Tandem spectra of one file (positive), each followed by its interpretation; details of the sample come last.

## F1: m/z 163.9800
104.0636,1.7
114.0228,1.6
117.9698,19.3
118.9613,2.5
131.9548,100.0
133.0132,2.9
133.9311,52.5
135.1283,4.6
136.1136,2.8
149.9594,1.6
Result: Likely inorganic or metal-containing ion. This scan alone may not settle the call. Confidence 0.78. RT 18.6 min.

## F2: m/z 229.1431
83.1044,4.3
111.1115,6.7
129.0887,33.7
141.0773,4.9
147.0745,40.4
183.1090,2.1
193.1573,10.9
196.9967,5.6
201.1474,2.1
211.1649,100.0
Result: Ion formula probably C12H21O4+. This scan alone may not settle the call. Much of the strong signal is not assigned to this ion. RT 18.6 min.

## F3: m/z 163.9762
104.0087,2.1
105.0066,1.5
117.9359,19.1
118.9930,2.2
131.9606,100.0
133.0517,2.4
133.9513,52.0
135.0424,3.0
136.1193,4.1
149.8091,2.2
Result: Likely inorganic or metal-containing ion. This scan alone may not settle the call. Confidence 0.66. RT 18.6 min.

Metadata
Sample origin: Homo sapiens
MS platform: LTQ Orbitrap Velos (Thermo Scientific)
Study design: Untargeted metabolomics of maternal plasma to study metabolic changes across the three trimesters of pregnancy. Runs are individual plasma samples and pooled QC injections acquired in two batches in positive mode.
Run details: material: maternal plasma
Title: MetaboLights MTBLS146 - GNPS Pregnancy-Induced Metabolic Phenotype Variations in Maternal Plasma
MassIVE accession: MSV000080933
